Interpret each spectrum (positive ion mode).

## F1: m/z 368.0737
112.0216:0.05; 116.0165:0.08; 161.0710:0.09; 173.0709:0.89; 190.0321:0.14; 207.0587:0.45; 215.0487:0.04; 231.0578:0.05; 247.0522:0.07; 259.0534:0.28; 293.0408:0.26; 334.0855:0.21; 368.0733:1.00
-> Losses from the precursor: H2S to 334.0855, C2H5NO2 to 293.0408. C15H18N3O4S2+; most likely C15H17N3O4S2 as [M+H]+. No structure assigned. Likely class: Carboxylic acids and derivatives. (p = 0.76). Elutes at 1.9 min.

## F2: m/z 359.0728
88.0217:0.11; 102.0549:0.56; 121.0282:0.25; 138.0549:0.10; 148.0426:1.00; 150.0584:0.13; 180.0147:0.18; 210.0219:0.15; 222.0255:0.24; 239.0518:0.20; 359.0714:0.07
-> Ion formula probably C14H19N2O5S2+. Another ion of the same compound would help confirm this. (p = 0.52). Elutes at 2.5 min.

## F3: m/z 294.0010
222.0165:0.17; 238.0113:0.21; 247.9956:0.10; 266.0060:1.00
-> Losses from the precursor: CO to 266.0060, CH2O2 to 247.9956. Ranked ion formulas (unconfirmed): C10H9KNO7+ (score 0.57, explains 95%). The first would be C10H9NO7 as [M+K]+. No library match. Elutes at 1.0 min.

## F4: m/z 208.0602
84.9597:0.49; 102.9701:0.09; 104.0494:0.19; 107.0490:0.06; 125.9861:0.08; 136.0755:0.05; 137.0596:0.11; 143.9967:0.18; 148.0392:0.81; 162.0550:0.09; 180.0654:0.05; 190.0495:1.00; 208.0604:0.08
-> Losses from the precursor: H2O to 190.0495, C2H4O2 to 148.0392. C10H10NO4+; most likely C10H9NO4 as [M+H]+. No structure assigned. (p = 0.71). Elutes at 2.5 min.

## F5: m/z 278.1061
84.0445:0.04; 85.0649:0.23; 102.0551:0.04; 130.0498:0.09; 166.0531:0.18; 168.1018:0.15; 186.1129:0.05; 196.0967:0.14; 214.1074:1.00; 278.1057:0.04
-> Ion formula probably C11H20NO5S+. (p = 0.51). Elutes at 2.2 min.

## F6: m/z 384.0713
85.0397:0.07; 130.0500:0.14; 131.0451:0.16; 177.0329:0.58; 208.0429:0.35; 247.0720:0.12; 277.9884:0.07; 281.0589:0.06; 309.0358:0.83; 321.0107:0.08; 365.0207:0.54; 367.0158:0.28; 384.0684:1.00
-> By mass alone: 130.0500 C5H8NO3+, 85.0397 C3H5N2O+. No formula scored well. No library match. Elutes at 2.2 min.

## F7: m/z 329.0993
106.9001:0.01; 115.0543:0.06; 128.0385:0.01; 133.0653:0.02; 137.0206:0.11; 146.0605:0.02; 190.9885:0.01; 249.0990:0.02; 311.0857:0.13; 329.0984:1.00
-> Ion formula probably C16H18NaO6+. Elutes at 2.5 min.

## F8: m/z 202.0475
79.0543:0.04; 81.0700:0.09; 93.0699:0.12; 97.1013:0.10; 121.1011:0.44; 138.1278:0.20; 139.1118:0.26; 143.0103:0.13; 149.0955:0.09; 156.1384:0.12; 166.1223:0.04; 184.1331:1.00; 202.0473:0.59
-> By mass alone: 93.0699 C7H9+. No formula scored well. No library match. Elutes at 2.6 min.

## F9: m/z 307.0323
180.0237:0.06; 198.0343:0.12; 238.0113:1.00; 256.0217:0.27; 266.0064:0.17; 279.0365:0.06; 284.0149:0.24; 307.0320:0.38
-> Ranked ion formulas (unconfirmed): C14H6F3N2O3+ (score 0.82, explains 80%). The first would be C14H5F3N2O3 as [M+H]+. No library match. Elutes at 1.0 min.

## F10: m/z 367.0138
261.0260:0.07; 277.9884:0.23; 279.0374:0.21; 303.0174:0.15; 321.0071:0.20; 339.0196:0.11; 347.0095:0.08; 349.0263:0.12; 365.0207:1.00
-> Losses from the precursor: CO to 339.0196, CH2O2 to 321.0071. No formula scored well. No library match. Elutes at 2.2 min.

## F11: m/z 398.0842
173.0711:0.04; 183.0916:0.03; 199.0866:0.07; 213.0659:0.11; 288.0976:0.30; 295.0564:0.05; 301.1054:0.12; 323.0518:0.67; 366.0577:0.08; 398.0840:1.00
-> Losses from the precursor: CH4O to 366.0577, C2H5NO2 to 323.0518. Ranked ion formulas (unconfirmed): C16H20N3O5S2+ (score 0.70, explains 97%). The first would be C16H19N3O5S2 as [M+H]+. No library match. Elutes at 2.1 min.

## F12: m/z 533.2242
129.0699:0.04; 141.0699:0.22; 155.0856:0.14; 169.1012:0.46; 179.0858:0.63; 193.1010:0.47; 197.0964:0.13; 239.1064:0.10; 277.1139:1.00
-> By mass alone: 169.1012 C13H13+, 155.0856 C12H11+, 141.0699 C11H9+. No formula scored well. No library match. Elutes at 2.3 min.

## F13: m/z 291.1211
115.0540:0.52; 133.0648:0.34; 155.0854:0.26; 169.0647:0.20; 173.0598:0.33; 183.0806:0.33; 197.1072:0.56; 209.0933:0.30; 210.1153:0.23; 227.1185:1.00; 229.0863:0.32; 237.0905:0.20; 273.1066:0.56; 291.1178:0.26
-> Losses from the precursor: 3 H2O to 237.0905. Ion formula probably C16H19O5+. A better scan would help confirm this. (p = 0.85). Elutes at 2.6 min.

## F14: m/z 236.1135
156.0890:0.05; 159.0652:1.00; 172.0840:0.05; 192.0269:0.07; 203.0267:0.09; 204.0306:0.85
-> [M+NH4]+ of C9H14O6; a weak lead is triacetin, CC(=O)OCC(COC(C)=O)OC(C)=O or something close to it. (p = 0.52). Elutes at 2.5 min.
Chance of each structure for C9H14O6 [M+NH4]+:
- 0.47 triacetin, CC(=O)OCC(COC(C)=O)OC(C)=O
- 0.53 none of these

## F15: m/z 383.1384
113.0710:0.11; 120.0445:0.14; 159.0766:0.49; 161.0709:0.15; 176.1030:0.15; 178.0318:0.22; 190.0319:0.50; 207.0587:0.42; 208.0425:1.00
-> Ion formula probably C16H23N4O5S+. (p = 0.53). Elutes at 2.5 min.

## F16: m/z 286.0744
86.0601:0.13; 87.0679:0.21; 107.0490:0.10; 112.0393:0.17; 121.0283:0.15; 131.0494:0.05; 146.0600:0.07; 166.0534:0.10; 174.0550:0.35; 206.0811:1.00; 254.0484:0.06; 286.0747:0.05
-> Ion formula probably C12H16NO5S+. (p = 0.68). Elutes at 2.6 min.
Chance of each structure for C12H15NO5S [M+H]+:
- 0.11 methyl 3-acetyl-5-[methyl(methylsulfonyl)amino]benzoate, COC(=O)c1cc(C(C)=O)cc(N(C)S(C)(=O)=O)c1
- 0.07 4-methyl-3-morpholin-4-ylsulfonylbenzoic acid, Cc1ccc(C(=O)O)cc1S(=O)(=O)N1CCOCC1
- 0.82 none of these

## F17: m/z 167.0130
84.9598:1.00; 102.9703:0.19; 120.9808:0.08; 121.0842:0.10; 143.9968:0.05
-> Likely inorganic or metal-containing ion. (p = 0.80). Elutes at 0.6 min.

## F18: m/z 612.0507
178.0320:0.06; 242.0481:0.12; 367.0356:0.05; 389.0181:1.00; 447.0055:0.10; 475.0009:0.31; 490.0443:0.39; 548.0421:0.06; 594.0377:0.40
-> Ranked ion formulas (unconfirmed): C25H20NNaO14P+ (score 0.27, explains 100%). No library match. Elutes at 2.4 min.

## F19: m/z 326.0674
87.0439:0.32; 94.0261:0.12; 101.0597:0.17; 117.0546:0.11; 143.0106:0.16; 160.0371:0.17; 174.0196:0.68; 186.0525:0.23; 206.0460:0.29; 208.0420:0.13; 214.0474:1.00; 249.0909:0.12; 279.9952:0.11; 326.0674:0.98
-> By mass alone: 117.0546 C5H9O3+, 101.0597 C5H9O2+, 87.0439 C4H7O2+. Ranked ion formulas (unconfirmed): C12H17NNaO6S+ (score 0.09, explains 86%). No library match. Elutes at 2.6 min.

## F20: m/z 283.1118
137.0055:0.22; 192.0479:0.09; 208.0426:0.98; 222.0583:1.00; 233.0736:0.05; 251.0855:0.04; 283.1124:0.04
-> Ion formula probably C13H19N2O3S+. (p = 0.65). Elutes at 2.4 min.

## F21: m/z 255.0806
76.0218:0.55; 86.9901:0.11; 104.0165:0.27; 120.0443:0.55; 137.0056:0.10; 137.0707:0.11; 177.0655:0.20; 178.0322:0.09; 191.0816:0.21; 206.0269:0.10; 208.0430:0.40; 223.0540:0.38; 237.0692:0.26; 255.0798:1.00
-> Losses from the precursor: H2O to 237.0692, CH4O to 223.0540. Ranked ion formulas (unconfirmed): C11H15N2O3S+ (score 0.64, explains 100%). The first would be C11H14N2O3S as [M+H]+. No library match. Elutes at 2.0 min.

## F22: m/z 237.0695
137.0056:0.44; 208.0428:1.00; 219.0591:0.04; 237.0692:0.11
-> C11H13N2O2S+; most likely C11H12N2O2S as [M+H]+. No structure assigned. (p = 0.88). Elutes at 2.3 min.

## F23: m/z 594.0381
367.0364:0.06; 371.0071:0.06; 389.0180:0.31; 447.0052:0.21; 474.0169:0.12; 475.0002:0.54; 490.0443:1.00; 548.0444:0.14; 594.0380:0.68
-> Ranked ion formulas (unconfirmed): C18H23NNaO16P2+ (score 0.16, explains 96%). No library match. Elutes at 2.4 min.

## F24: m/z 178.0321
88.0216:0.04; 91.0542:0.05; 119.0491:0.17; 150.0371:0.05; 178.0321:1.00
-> Losses from the precursor: CO to 150.0371. Ion formula probably C9H8NOS+. (p = 0.61). Elutes at 2.5 min.

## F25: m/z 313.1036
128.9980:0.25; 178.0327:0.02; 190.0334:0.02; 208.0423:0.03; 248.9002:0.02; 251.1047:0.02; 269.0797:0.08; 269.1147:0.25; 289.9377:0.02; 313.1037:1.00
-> Losses from the precursor: CO2 to 269.1147. Ion formula probably C14H21N2O2S2+. Another ion of the same compound would help confirm this. Elutes at 2.6 min.

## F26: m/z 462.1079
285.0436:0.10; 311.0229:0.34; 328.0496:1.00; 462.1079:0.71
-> Ranked ion formulas (unconfirmed): C18H24NO11S+ (score 0.37, explains 83%). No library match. Elutes at 2.5 min.

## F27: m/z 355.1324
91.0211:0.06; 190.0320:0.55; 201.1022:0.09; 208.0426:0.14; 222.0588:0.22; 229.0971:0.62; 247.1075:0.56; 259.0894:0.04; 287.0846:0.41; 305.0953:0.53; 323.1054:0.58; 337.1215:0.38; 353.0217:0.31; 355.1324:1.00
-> Losses from the precursor: H2O to 337.1215, CH4O to 323.1054. Ion formula probably C16H23N2O5S+. (p = 0.69). Elutes at 2.2 min.

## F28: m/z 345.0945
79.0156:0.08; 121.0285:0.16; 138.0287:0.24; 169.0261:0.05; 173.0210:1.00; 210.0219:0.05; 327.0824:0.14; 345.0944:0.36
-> Ranked ion formulas (unconfirmed): C16H18NaO7+ (score 0.84, explains 87%). The first would be C16H18O7 as [M+Na]+. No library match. Elutes at 2.4 min.

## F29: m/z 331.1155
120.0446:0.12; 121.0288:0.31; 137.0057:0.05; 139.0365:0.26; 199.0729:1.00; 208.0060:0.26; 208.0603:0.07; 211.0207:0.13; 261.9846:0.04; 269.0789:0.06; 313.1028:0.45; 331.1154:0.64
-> Losses from the precursor: C5H8O4 to 199.0729. No formula scored well. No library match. Elutes at 2.6 min.

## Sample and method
Organism or sample type: Pseudomonas
MS platform: Q Exactive
Preparation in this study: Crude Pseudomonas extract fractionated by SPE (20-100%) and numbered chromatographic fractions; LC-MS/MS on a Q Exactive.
Study design: Bioactivity-guided fractionation of a crude Pseudomonas extract. The extract was separated by solid-phase extraction steps and numbered fractions, which were analysed by LC-MS/MS.
Sample metadata: fraction: 3
Data set: Fractions Pseudomonas
Keywords: Bioactivity guided fractionation
